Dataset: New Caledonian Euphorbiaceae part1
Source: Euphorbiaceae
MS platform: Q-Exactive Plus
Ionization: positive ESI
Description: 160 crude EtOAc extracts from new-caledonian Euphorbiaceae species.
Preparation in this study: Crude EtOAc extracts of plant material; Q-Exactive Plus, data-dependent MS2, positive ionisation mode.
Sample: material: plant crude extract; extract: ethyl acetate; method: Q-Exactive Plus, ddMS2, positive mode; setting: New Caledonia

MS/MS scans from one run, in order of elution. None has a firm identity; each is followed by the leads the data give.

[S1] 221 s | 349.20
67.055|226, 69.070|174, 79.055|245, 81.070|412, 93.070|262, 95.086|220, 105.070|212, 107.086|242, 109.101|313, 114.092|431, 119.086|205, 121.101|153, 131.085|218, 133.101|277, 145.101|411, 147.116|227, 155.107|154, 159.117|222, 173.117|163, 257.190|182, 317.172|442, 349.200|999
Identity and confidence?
Small ions: 131.085 C10H11+, 109.101 C8H13+, 107.086 C8H11+, 95.086 C7H11+, 93.070 C7H9+, 81.070 C6H9+, 79.055 C6H7+, 67.055 C5H7+.

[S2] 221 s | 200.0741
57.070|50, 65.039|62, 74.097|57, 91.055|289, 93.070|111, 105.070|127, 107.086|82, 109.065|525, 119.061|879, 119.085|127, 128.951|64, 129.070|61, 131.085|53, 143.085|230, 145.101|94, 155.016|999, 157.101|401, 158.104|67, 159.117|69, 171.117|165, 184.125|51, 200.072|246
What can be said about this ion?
Small ions: 119.085 C9H11+, 107.086 C8H11+, 105.070 C8H9+, 93.070 C7H9+, 91.055 C7H7+, 74.097 C4H12N+, 65.039 C5H5+.

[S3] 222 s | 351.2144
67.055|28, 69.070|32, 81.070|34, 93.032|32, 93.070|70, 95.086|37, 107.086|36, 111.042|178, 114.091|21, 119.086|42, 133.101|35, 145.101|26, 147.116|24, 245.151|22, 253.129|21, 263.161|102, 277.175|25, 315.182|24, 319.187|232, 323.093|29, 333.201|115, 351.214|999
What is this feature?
Small ions: 119.086 C9H11+, 107.086 C8H11+, 95.086 C7H11+, 93.070 C7H9+, 81.070 C6H9+, 69.070 C5H9+, 67.055 C5H7+.

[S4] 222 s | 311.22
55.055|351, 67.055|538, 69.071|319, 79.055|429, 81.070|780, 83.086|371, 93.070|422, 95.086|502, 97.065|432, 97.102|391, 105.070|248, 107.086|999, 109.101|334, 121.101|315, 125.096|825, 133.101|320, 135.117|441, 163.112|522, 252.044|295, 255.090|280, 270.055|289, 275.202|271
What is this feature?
Small ions: 107.086 C8H11+, 97.102 C7H13+, 95.086 C7H11+, 93.070 C7H9+, 83.086 C6H11+, 81.070 C6H9+, 79.055 C6H7+, 67.055 C5H7+.

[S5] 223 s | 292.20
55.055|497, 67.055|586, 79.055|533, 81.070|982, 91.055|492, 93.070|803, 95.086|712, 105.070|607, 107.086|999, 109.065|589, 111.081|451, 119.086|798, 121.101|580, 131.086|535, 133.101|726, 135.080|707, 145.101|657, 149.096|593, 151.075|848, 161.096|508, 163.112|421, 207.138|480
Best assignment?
Ion formula probably C18H27O3+. What was isolated is the M+1 isotope of that ion.

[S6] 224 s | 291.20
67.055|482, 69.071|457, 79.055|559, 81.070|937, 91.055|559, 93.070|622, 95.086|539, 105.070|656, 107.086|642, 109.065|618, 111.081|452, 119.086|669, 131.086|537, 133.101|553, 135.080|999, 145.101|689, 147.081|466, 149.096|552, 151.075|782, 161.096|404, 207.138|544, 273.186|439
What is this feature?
Small ions: 91.055 C7H7+, 81.070 C6H9+, 79.055 C6H7+, 69.071 C5H9+, 67.055 C5H7+.

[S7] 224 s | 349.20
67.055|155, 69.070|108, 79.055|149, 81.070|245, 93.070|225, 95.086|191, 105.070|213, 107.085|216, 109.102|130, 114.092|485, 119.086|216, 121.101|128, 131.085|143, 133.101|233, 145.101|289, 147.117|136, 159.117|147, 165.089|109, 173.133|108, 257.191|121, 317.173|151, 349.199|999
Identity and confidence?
Small ions: 119.086 C9H11+, 107.085 C8H11+, 105.070 C8H9+, 95.086 C7H11+, 93.070 C7H9+, 81.070 C6H9+, 79.055 C6H7+, 67.055 C5H7+.

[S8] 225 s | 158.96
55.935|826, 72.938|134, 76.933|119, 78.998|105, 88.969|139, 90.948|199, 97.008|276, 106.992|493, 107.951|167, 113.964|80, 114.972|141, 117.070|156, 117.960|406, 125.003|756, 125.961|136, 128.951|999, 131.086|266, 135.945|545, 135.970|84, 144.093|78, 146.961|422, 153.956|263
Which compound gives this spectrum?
Likely inorganic or metal-containing ion.

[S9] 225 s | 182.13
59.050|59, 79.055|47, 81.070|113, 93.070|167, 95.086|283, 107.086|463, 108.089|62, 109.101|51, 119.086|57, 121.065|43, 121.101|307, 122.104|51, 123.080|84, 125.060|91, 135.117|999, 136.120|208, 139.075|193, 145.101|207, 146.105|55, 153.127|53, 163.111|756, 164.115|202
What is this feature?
Small ions: 109.101 C8H13+, 107.086 C8H11+, 95.086 C7H11+, 93.070 C7H9+, 81.070 C6H9+, 59.050 C3H7O+.

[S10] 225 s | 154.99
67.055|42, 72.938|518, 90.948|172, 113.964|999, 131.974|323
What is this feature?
Likely inorganic or metal-containing ion.

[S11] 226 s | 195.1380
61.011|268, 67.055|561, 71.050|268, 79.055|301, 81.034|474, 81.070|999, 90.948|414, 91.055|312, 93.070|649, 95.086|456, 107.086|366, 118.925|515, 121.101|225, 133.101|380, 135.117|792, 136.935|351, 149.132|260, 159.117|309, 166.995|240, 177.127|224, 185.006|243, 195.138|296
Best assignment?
Small ions: 107.086 C8H11+, 95.086 C7H11+, 93.070 C7H9+, 91.055 C7H7+, 81.070 C6H9+, 79.055 C6H7+, 71.050 C4H7O+, 67.055 C5H7+.

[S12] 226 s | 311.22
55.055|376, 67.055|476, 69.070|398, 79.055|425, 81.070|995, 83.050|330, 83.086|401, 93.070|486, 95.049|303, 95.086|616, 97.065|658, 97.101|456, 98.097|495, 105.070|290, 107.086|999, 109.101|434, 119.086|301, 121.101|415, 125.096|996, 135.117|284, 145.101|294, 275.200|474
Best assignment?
Small ions: 109.101 C8H13+, 107.086 C8H11+, 98.097 C6H12N+, 97.101 C7H13+, 95.086 C7H11+, 93.070 C7H9+, 81.070 C6H9+, 67.055 C5H7+.

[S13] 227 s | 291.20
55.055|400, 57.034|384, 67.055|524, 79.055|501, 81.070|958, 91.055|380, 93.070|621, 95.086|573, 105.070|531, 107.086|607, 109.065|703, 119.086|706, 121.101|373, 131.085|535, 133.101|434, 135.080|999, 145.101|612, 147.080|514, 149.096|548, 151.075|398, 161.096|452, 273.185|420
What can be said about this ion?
Small ions: 91.055 C7H7+, 81.070 C6H9+, 79.055 C6H7+, 67.055 C5H7+, 57.034 C3H5O+, 55.055 C4H7+.

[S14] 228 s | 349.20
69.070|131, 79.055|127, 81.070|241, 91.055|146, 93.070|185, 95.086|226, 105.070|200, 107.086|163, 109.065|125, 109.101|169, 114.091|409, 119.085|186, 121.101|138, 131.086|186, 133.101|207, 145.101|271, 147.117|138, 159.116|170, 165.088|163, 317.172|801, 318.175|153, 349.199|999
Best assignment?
Small ions: 131.086 C10H11+, 119.085 C9H11+, 109.101 C8H13+, 107.086 C8H11+, 105.070 C8H9+, 95.086 C7H11+, 93.070 C7H9+, 81.070 C6H9+.

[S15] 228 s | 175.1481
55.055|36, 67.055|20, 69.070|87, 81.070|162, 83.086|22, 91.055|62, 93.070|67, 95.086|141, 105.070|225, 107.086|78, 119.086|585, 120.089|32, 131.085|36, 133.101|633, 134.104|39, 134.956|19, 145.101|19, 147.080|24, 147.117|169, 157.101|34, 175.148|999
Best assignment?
Small ions: 119.086 C9H11+, 107.086 C8H11+, 105.070 C8H9+, 95.086 C7H11+, 93.070 C7H9+, 91.055 C7H7+, 81.070 C6H9+, 69.070 C5H9+.

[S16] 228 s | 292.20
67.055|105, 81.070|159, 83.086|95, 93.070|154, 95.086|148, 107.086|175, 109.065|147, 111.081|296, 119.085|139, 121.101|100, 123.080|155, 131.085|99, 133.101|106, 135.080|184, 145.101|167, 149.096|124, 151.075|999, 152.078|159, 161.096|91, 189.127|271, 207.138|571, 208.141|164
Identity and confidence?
Ion formula probably C18H27O3+. What was isolated is the M+1 isotope of that ion.

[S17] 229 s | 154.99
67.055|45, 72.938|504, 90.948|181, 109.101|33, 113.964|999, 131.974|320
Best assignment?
Likely inorganic or metal-containing ion.

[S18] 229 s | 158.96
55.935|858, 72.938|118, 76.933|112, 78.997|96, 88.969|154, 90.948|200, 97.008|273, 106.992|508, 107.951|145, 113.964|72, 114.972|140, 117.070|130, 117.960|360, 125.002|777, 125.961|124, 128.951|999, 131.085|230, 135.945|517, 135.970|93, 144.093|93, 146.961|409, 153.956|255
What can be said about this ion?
Likely inorganic or metal-containing ion.

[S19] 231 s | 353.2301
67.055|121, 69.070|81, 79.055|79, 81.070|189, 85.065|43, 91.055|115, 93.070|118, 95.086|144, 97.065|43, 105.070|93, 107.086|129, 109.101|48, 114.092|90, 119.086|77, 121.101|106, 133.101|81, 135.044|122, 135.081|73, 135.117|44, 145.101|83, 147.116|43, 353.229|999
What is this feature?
Small ions: 107.086 C8H11+, 105.070 C8H9+, 95.086 C7H11+, 93.070 C7H9+, 91.055 C7H7+, 81.070 C6H9+, 69.070 C5H9+, 67.055 C5H7+.

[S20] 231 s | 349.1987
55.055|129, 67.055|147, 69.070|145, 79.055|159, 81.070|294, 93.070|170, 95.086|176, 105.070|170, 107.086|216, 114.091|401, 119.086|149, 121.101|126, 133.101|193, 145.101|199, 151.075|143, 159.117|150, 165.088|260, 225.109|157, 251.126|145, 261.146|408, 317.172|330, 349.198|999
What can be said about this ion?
Small ions: 119.086 C9H11+, 107.086 C8H11+, 105.070 C8H9+, 95.086 C7H11+, 93.070 C7H9+, 81.070 C6H9+, 79.055 C6H7+, 67.055 C5H7+.

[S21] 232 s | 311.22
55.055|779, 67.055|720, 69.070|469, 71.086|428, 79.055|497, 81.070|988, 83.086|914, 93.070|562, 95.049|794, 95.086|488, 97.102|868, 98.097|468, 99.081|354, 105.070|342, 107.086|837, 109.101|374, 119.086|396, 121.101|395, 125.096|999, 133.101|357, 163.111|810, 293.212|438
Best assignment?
Small ions: 107.086 C8H11+, 97.102 C7H13+, 93.070 C7H9+, 83.086 C6H11+, 81.070 C6H9+, 79.055 C6H7+, 67.055 C5H7+, 55.055 C4H7+.

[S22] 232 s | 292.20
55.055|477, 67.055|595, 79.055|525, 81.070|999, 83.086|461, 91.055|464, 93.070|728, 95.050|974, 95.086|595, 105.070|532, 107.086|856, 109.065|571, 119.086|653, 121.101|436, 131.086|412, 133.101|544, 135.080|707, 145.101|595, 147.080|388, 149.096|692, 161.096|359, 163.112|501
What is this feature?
Small ions: 119.086 C9H11+, 107.086 C8H11+, 95.086 C7H11+, 93.070 C7H9+, 81.070 C6H9+, 79.055 C6H7+, 67.055 C5H7+, 55.055 C4H7+.
